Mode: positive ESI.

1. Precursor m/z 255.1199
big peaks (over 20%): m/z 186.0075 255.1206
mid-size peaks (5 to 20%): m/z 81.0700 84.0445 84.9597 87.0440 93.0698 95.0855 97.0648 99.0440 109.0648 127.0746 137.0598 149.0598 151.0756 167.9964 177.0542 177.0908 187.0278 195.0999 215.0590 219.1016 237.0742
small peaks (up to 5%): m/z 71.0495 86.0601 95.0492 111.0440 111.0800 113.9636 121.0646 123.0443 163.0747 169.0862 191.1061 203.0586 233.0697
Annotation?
Likely formula C11H20O5 ([M+Na]+, ion C11H20NaO5+). This scan alone may not settle the call. Estimated probability 0.77. RT = 38 s.
Peak assignments: 255.1206: precursor; 195.0999: C9H16NaO3+ (C2H4O2 lost); 177.0908: C11H13O2+ (H7NaO3 lost); 169.0862: C9H13O3+ (C2H7NaO2 lost); 163.0747: C10H11O2+ (CH9NaO3 lost); 151.0756: C9H11O2+; 149.0598: C9H9O2+; 137.0598: C8H9O2+; 127.0746: C7H11O2+; 123.0443: C7H7O2+; 121.0646: C8H9O+; 111.0800: C7H11O+; 111.0440: C6H7O2+; 109.0648: C7H9O+; 99.0440: C5H7O2+; 97.0648: C6H9O+; 95.0855: C7H11+; 95.0492: C6H7O+; 93.0698: C7H9+; 87.0440: C4H7O2+; 81.0700: C6H9+; 71.0495: C4H7O+

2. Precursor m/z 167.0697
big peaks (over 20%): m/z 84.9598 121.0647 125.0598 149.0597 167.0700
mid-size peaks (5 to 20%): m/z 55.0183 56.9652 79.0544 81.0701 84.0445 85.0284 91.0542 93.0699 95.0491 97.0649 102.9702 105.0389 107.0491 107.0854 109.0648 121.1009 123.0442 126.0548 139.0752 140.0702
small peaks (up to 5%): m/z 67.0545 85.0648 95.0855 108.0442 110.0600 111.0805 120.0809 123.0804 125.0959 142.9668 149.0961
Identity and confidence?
Ion formula C9H11O3+; adduct and structure open. Estimated probability 1.00. RT = 38 s.
Peak assignments: 167.0700: precursor; 149.0597: C9H9O2+ (H2O lost); 139.0752: C8H11O2+ (CO lost); 125.0598: C7H9O2+ (C2H2O lost); 123.0442: C7H7O2+ (C2H4O lost); 121.0647: C8H9O+ (CH2O2 lost); 111.0805: C7H11O+ (C2O2 lost); 109.0648: C7H9O+ (C2H2O2 lost); 107.0491: C7H7O+ (C2H4O2 lost); 97.0649: C6H9O+ (C3H2O2 lost); 95.0855: C7H11+ (C2O3 lost); 95.0491: C6H7O+ (C3H4O2 lost); 93.0699: C7H9+ (C2H2O3 lost); 91.0542: C7H7+ (C2H4O3 lost); 85.0648: C5H9O+ (C4H2O2 lost); 85.0284: C4H5O2+ (C5H6O lost); 81.0701: C6H9+ (C3H2O3 lost); 79.0544: C6H7+ (C3H4O3 lost); 67.0545: C5H7+; 55.0183: C3H3O+

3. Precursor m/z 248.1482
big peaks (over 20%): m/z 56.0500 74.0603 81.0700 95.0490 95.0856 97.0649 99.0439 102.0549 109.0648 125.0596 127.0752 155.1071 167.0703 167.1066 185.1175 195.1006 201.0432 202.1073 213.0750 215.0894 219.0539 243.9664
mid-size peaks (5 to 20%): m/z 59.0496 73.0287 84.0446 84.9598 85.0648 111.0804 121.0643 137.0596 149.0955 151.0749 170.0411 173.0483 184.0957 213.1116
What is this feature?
Best ion formula, uncertain: C11H22NO5+. This scan alone may not settle the call. Estimated probability 0.77. RT = 38 s.
Peak assignments: 213.1116: C11H17O4+ (H2O + NH3 lost); 202.1073: C9H16NO4+ (C2H6O lost); 195.1006: C11H15O3+ (2 H2O + NH3 lost); 185.1175: C10H17O3+ (CH5NO2 lost); 167.1066: C10H15O2+ (CH7NO3 lost); 167.0703: C9H11O3+ (C2H11NO2 lost); 155.1071: C9H15O2+ (C2H7NO3 lost); 151.0749: C9H11O2+ (C2H11NO3 lost); 149.0955: C10H13O+ (CH9NO4 lost); 137.0596: C8H9O2+; 127.0752: C7H11O2+; 125.0596: C7H9O2+; 121.0643: C8H9O+; 111.0804: C7H11O+; 109.0648: C7H9O+; 99.0439: C5H7O2+; 97.0649: C6H9O+; 95.0856: C7H11+; 95.0490: C6H7O+; 85.0648: C5H9O+; 81.0700: C6H9+; 73.0287: C3H5O2+; 59.0496: C3H7O+

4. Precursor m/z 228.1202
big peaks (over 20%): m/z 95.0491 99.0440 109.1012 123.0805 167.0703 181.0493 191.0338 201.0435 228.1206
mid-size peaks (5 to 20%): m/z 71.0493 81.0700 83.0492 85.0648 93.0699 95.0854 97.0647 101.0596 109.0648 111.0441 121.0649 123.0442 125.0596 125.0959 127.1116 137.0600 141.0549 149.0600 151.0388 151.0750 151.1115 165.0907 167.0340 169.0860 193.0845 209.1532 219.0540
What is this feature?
Best ion formula, uncertain: C9H19NNaO4+. This scan alone may not settle the call. Estimated probability 0.71. RT = 35 s.
Peak assignments: 228.1206: precursor; 169.0860: C9H13O3+ (H6NNaO lost); 151.0750: C9H11O2+ (H8NNaO2 lost); 141.0549: C7H9O3+ (C2H10NNaO lost); 137.0600: C8H9O2+ (CH10NNaO2 lost); 127.1116: C8H15O+; 125.0596: C7H9O2+; 123.0442: C7H7O2+; 121.0649: C8H9O+; 111.0441: C6H7O2+; 109.1012: C8H13+; 109.0648: C7H9O+; 101.0596: C5H9O2+; 99.0440: C5H7O2+; 97.0647: C6H9O+; 95.0854: C7H11+; 95.0491: C6H7O+; 93.0699: C7H9+; 85.0648: C5H9O+; 83.0492: C5H7O+; 81.0700: C6H9+; 71.0493: C4H7O+

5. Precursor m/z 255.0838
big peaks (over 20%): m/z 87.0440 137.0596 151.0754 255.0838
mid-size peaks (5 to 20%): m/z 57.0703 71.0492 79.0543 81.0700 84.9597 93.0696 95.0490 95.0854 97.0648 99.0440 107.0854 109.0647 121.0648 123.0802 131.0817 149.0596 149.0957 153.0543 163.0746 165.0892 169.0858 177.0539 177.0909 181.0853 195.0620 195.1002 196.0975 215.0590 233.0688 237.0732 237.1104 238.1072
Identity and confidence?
Likely formula C10H16O6 ([M+Na]+, ion C10H16NaO6+). Estimated probability 0.82. RT = 36 s.
Peak assignments: 255.0838: precursor; 237.0732: C10H14NaO5+ (H2O lost); 195.0620: C8H12NaO4+ (C2H4O2 lost); 181.0853: C10H13O3+ (H3NaO3 lost); 177.0539: C10H9O3+ (H7NaO3 lost); 169.0858: C9H13O3+ (CH3NaO3 lost); 165.0892: C8H14NaO2+ (C2H2O4 lost); 163.0746: C10H11O2+ (H5NaO4 lost); 153.0543: C8H9O3+; 151.0754: C9H11O2+; 149.0596: C9H9O2+; 137.0596: C8H9O2+; 121.0648: C8H9O+; 109.0647: C7H9O+; 107.0854: C8H11+; 99.0440: C5H7O2+; 97.0648: C6H9O+; 95.0854: C7H11+; 95.0490: C6H7O+; 93.0696: C7H9+; 87.0440: C4H7O2+; 81.0700: C6H9+; 79.0543: C6H7+; 71.0492: C4H7O+; 57.0703: C4H9+

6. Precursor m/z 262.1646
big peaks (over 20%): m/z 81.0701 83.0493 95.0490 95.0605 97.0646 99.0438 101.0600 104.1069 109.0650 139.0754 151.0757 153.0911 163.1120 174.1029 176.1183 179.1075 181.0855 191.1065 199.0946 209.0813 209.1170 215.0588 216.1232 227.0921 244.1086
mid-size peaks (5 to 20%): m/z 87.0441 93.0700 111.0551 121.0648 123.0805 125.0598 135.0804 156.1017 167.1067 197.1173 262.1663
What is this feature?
Ion formula C12H24NO5+; adduct and structure open. This scan alone may not settle the call. Estimated probability 0.96. RT = 35 s.
Peak assignments: 262.1663: precursor; 216.1232: C10H18NO4+ (C2H6O lost); 209.1170: C12H17O3+ (2 H2O + NH3 lost); 197.1173: C11H17O3+ (CH7NO2 lost); 191.1065: C12H15O2+ (H9NO3 lost); 181.0855: C10H13O3+ (C2H11NO2 lost); 179.1075: C11H15O2+ (CH9NO3 lost); 174.1029: C12H14O+•; 167.1067: C10H15O2+ (C2H9NO3 lost); 163.1120: C11H15O+ (CH9NO4 lost); 156.1017: C8H14NO2+; 153.0911: C9H13O2+; 151.0757: C9H11O2+; 139.0754: C8H11O2+; 135.0804: C9H11O+; 125.0598: C7H9O2+; 121.0648: C8H9O+; 109.0650: C7H9O+; 101.0600: C5H9O2+; 99.0438: C5H7O2+; 97.0646: C6H9O+; 95.0490: C6H7O+; 93.0700: C7H9+; 87.0441: C4H7O2+; 83.0493: C5H7O+; 81.0701: C6H9+

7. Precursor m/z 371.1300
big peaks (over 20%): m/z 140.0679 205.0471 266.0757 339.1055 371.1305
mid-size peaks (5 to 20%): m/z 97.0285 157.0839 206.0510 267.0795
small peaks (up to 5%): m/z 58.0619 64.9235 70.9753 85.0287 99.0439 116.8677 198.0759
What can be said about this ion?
Losses from the precursor: CH4O to 339.1055. By mass alone: 97.0285 C5H5O2+. No formula scored well. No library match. RT = 35 s

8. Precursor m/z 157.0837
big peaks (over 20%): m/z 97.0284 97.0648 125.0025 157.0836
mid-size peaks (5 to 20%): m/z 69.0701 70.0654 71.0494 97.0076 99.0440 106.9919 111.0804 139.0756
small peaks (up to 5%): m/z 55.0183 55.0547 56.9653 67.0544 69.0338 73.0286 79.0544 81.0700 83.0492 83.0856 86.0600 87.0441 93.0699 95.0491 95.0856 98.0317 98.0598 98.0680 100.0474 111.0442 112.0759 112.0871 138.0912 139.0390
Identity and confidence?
By mass alone: 111.0442 C6H7O2+. No formula scored well. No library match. RT = 37 s

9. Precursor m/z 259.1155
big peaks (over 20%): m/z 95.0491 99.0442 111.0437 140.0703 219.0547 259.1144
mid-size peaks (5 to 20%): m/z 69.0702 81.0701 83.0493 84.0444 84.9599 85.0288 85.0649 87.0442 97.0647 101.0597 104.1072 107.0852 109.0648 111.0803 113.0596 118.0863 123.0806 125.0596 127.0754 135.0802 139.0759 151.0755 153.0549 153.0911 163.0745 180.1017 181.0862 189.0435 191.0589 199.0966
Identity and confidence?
By mass alone: 118.0863 C5H12NO2+, 107.0852 C8H11+, 104.1072 C5H14NO+, 87.0442 C4H7O2+, 84.0444 C4H6NO+, 83.0493 C5H7O+, 81.0701 C6H9+, 69.0702 C5H9+. No formula scored well. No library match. RT = 39 s

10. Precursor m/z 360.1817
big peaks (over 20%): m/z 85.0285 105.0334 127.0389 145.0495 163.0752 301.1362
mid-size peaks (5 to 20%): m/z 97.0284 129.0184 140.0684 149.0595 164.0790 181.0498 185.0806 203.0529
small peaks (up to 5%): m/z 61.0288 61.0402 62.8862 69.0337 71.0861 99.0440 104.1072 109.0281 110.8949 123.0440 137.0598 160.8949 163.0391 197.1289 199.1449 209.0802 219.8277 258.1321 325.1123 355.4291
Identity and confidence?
Ion formula C20H26NO5+; adduct and structure open. This scan alone may not settle the call. Estimated probability 0.96. RT = 34 s.
Peak assignments: 185.0806: C9H13O4+; 181.0498: C9H9O4+; 163.0752: C10H11O2+; 149.0595: C9H9O2+; 145.0495: C6H9O4+; 129.0184: C5H5O4+; 127.0389: C6H7O3+; 109.0281: C6H5O2+; 105.0334: C7H5O+; 97.0284: C5H5O2+; 85.0285: C4H5O2+

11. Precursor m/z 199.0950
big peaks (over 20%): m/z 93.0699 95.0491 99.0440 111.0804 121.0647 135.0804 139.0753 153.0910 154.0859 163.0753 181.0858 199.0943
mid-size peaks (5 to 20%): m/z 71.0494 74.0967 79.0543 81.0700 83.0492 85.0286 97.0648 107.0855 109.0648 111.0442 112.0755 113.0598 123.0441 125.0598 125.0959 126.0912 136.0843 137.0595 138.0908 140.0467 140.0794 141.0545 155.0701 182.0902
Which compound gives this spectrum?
By mass alone: 113.0598 C6H9O2+, 111.0442 C6H7O2+, 107.0855 C8H11+, 93.0699 C7H9+, 85.0286 C4H5O2+, 81.0700 C6H9+, 79.0543 C6H7+, 71.0494 C4H7O+. No formula scored well. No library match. RT = 37 s

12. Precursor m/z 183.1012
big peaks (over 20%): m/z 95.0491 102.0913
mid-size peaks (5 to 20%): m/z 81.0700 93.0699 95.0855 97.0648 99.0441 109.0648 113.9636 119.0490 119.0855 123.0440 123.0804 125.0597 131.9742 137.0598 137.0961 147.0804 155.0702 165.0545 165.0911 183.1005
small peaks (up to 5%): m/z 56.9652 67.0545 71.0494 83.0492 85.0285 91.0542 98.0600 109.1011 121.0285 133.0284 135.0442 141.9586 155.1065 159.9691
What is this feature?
Likely formula C10H14O3 ([M+H]+, ion C10H15O3+). Some main peaks are unassigned, so the spectrum may be mixed. RT = 35 s

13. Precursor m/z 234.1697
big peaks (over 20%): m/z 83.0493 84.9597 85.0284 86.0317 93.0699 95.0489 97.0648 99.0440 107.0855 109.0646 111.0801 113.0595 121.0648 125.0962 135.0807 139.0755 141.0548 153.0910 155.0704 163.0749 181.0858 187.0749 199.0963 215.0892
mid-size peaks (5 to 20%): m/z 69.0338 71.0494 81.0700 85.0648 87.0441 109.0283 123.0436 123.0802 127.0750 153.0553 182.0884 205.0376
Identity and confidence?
Likely formula C11H20O4 ([M+NH4]+, ion C11H24NO4+). This scan alone may not settle the call. Estimated probability 0.70. RT = 33 s.
Peak assignments: 153.0910: C9H13O2+ (C2H11NO2 lost); 139.0755: C8H11O2+ (C3H13NO2 lost); 135.0807: C9H11O+ (C2H13NO3 lost); 127.0750: C7H11O2+; 123.0436: C7H7O2+; 121.0648: C8H9O+; 113.0595: C6H9O2+; 111.0801: C7H11O+; 109.0646: C7H9O+; 109.0283: C6H5O2+; 107.0855: C8H11+; 99.0440: C5H7O2+; 97.0648: C6H9O+; 95.0489: C6H7O+; 93.0699: C7H9+; 87.0441: C4H7O2+; 85.0648: C5H9O+; 85.0284: C4H5O2+; 83.0493: C5H7O+; 81.0700: C6H9+; 71.0494: C4H7O+; 69.0338: C4H5O+

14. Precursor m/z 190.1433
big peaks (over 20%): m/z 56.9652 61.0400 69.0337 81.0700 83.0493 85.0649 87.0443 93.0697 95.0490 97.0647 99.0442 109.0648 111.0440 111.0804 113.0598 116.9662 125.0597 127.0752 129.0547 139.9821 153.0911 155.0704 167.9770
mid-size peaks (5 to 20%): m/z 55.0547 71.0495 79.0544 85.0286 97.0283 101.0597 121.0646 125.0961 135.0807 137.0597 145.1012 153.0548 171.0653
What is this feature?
Likely formula C9H16O3 ([M+NH4]+, ion C9H20NO3+). Estimated probability 0.90. RT = 34 s.
Peak assignments: 127.0752: C7H11O2+ (C2H9NO lost); 113.0598: C6H9O2+ (C3H11NO lost); 111.0804: C7H11O+ (C2H9NO2 lost); 109.0648: C7H9O+ (C2H11NO2 lost); 101.0597: C5H9O2+ (C4H11NO lost); 99.0442: C5H7O2+ (C4H13NO lost); 97.0647: C6H9O+ (C3H11NO2 lost); 97.0283: C5H5O2+ (C4H15NO lost); 95.0490: C6H7O+ (C3H13NO2 lost); 93.0697: C7H9+ (C2H11NO3 lost); 87.0443: C4H7O2+; 85.0649: C5H9O+; 85.0286: C4H5O2+; 83.0493: C5H7O+; 81.0700: C6H9+; 79.0544: C6H7+; 71.0495: C4H7O+; 69.0337: C4H5O+; 55.0547: C4H7+

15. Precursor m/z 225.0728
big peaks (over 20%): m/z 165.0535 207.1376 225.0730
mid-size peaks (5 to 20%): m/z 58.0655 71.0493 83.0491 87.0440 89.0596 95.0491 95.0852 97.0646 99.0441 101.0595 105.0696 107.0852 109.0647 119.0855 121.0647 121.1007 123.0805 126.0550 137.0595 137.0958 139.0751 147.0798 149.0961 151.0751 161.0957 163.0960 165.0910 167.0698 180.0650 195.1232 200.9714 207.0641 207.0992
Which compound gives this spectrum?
Likely formula C9H14O5 ([M+Na]+, ion C9H14NaO5+). This scan alone may not settle the call. Estimated probability 0.73. RT = 35 s.
Peak assignments: 225.0730: precursor; 167.0698: C9H11O3+ (H3NaO2 lost); 151.0751: C9H11O2+ (H3NaO3 lost); 139.0751: C8H11O2+ (CH3NaO3 lost); 137.0595: C8H9O2+ (CH5NaO3 lost); 121.0647: C8H9O+; 109.0647: C7H9O+; 107.0852: C8H11+; 105.0696: C8H9+; 101.0595: C5H9O2+; 99.0441: C5H7O2+; 97.0646: C6H9O+; 95.0852: C7H11+; 95.0491: C6H7O+; 89.0596: C4H9O2+; 87.0440: C4H7O2+; 83.0491: C5H7O+; 71.0493: C4H7O+

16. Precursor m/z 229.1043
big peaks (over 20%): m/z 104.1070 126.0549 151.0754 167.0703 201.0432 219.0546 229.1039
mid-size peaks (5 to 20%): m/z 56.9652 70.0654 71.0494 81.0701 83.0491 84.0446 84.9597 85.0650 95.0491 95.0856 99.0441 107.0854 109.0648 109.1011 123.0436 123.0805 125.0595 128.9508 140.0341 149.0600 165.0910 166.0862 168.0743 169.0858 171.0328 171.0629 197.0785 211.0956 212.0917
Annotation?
By mass alone: 85.0650 C5H9O+, 84.0446 C4H6NO+, 71.0494 C4H7O+, 70.0654 C4H8N+. No formula scored well. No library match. RT = 37 s

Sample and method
Sample origin: Homo sapiens
Mass spectrometer: Q Exactive
Sample metadata: extract: ethanol-water (9:1); method: C18 reverse phase, positive ESI, Q Exactive; material: oral cavity swab; time: day 6
Keywords: SEED, untargeted metabolomics, fecal
